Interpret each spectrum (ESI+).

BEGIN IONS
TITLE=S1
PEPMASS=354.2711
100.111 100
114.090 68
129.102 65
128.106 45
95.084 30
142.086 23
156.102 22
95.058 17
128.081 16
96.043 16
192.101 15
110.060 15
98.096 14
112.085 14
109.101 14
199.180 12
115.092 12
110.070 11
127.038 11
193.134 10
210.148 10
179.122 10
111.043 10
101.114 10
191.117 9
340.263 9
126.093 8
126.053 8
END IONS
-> By mass alone: 100.111 C6H14N+, 98.096 C6H12N+. Ranked ion formulas (unconfirmed): C19H36N3O3+ (score 0.23, explains 96%). RT = 333 s

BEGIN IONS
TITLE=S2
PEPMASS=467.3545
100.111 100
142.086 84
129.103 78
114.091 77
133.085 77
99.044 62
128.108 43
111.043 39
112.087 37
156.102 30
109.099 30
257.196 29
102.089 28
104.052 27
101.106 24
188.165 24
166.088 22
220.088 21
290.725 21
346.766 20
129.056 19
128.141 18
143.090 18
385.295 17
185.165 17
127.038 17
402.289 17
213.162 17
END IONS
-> By mass alone: 128.108 C7H14NO+, 101.106 C5H13N2+, 100.111 C6H14N+. RT = 335 s

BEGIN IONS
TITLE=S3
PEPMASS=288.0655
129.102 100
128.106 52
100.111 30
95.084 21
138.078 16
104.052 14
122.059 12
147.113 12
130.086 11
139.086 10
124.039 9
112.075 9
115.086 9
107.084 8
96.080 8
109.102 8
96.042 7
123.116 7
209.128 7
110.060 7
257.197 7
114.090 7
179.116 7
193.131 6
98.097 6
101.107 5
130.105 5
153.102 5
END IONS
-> By mass alone: 115.086 C5H11N2O+, 109.102 C8H13+, 98.097 C6H12N+. RT = 337 s

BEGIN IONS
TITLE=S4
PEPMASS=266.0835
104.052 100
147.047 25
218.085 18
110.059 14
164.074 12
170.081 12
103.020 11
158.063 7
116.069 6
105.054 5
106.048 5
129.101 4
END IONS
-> Ranked ion formulas (unconfirmed): C13H16NO3S+ (score 0.67, explains 86%); C10H20NO3S2+ (score 0.10, explains 92%). If right, neutral C13H15NO3S, [M+H]+. Assuming C13H16NO3S+: assigned ions: 170.081 C8H12NO3+, 158.063 C7H12NOS+, 147.047 C6H11O2S+, 116.069 C5H10NO2+, 110.059 C6H8NO+, 106.048 C3H8NO3+, 104.052 C4H10NS+, 103.020 C4H7OS+. RT = 338 s

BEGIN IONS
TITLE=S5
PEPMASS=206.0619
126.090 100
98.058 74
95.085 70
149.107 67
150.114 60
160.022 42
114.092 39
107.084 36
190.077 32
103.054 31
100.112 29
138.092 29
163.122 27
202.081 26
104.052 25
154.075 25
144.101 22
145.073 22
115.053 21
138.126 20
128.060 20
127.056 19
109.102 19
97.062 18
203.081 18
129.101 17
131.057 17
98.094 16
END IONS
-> Ranked ion formulas (unconfirmed): C11H12NOS+ (score 0.76, explains 54%). If right, neutral C11H11NOS, [M+H]+. Assuming C11H12NOS+: assigned ions: 160.022 C9H6NS+, 115.053 C9H7+, 107.084 C8H11+, 103.054 C8H7+, 98.058 C5H8NO+. RT = 339 s

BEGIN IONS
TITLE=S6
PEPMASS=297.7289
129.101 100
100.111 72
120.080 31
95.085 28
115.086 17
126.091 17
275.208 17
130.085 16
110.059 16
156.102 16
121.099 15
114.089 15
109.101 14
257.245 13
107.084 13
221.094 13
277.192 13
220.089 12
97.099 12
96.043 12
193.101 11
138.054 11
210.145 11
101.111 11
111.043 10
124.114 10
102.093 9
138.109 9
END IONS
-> By mass alone: 97.099 C7H13+. RT = 343 s

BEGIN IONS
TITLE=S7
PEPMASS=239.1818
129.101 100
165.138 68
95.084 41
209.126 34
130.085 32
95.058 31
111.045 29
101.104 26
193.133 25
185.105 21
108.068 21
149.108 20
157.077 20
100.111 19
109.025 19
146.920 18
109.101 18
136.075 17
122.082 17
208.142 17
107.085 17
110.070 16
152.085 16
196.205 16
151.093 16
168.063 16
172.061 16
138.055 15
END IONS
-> By mass alone: 100.111 C6H14N+. RT = 345 s

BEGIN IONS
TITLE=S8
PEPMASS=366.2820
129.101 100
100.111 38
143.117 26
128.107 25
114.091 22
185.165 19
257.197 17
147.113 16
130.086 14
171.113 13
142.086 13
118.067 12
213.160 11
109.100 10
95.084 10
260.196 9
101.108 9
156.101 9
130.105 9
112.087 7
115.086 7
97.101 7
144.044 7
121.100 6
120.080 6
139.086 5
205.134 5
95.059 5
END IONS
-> By mass alone: 115.086 C5H11N2O+, 101.108 C5H13N2+, 100.111 C6H14N+, 97.101 C7H13+. RT = 346 s

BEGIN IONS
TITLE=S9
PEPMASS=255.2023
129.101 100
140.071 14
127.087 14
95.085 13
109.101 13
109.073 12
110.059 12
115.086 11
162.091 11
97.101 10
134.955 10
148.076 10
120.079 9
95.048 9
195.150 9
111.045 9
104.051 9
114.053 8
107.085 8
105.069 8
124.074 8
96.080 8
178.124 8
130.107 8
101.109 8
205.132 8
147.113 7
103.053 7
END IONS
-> Ranked ion formulas (unconfirmed): C14H27N2O2+ (score 0.14, explains 82%). RT = 346 s

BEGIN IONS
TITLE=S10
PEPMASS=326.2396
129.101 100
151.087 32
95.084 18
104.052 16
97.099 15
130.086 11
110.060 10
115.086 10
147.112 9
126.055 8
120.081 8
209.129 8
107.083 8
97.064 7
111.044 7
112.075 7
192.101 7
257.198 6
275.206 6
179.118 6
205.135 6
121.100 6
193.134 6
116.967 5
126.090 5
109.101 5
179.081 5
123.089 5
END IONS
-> By mass alone: 115.086 C5H11N2O+, 97.099 C7H13+. RT = 348 s

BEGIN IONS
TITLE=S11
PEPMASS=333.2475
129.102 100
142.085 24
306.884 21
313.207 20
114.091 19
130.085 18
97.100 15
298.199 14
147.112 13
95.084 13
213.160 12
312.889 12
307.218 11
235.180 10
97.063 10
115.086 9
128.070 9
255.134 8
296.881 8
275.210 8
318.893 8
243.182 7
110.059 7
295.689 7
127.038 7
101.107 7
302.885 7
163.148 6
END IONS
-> By mass alone: 115.086 C5H11N2O+, 101.107 C5H13N2+, 97.100 C7H13+. RT = 349 s

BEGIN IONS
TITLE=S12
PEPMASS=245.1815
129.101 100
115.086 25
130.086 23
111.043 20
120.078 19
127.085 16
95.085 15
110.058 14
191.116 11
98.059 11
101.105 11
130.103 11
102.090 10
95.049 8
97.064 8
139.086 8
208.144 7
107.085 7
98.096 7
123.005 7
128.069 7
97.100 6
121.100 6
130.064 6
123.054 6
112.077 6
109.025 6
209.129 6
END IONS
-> By mass alone: 98.096 C6H12N+. Ranked ion formulas (unconfirmed): C12H25N2O3+ (score 0.22, explains 80%). RT = 349 s

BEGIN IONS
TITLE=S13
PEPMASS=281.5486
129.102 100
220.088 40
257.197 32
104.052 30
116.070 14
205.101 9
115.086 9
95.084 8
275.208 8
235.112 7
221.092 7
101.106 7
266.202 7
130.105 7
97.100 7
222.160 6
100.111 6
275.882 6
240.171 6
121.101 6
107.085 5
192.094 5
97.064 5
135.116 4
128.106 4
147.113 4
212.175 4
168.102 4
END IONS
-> Unknown. RT = 350 s

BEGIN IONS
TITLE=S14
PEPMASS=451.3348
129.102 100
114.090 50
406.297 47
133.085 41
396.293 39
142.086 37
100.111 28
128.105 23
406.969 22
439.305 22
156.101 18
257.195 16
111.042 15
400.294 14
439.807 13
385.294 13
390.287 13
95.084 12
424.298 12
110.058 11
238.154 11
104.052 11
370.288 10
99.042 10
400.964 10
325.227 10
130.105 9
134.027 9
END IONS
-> By mass alone: 100.111 C6H14N+. Ranked ion formulas (unconfirmed): C22H47N2O7+ (score 0.10, explains 83%). RT = 351 s

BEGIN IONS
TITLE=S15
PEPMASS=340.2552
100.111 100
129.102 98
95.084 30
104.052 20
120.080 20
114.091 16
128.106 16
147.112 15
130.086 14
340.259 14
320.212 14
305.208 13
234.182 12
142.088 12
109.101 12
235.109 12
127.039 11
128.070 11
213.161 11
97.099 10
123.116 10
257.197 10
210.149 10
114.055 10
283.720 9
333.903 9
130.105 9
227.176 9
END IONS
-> By mass alone: 109.101 C8H13+, 100.111 C6H14N+, 97.099 C7H13+. Ranked ion formulas (unconfirmed): C18H34N3O3+ (score 0.08, explains 83%). RT = 354 s

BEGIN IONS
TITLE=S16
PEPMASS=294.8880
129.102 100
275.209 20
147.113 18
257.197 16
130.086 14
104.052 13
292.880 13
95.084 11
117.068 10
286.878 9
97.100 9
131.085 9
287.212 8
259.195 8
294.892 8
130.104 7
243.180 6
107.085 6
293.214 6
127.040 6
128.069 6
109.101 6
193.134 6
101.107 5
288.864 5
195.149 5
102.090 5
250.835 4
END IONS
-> Unknown. RT = 356 s

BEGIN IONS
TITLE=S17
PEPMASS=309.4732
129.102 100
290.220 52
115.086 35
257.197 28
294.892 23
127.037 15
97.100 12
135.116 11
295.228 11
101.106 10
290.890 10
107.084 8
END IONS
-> By mass alone: 101.106 C5H13N2+, 97.100 C7H13+. RT = 357 s

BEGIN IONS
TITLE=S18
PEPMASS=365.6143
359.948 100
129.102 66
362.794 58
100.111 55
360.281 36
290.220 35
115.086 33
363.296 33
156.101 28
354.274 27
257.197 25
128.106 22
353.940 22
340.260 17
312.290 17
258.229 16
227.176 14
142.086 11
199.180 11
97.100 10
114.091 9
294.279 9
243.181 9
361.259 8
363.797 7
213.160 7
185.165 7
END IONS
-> By mass alone: 115.086 C5H11N2O+, 100.111 C6H14N+, 97.100 C7H13+. RT = 359 s

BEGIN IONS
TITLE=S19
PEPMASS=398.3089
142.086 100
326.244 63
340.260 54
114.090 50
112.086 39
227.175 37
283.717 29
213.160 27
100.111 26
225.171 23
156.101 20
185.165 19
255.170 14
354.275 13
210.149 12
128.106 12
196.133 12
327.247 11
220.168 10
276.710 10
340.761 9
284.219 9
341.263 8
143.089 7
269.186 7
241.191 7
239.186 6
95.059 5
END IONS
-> By mass alone: 100.111 C6H14N+. RT = 359 s

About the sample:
Species: Photorhabdus or Xenorhabdus
Instrument: impact
Preparation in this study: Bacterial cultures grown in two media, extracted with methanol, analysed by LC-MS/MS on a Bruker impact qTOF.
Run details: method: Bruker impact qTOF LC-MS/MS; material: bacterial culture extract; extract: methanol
Data set: PhotoXeno Thai screen
Tags: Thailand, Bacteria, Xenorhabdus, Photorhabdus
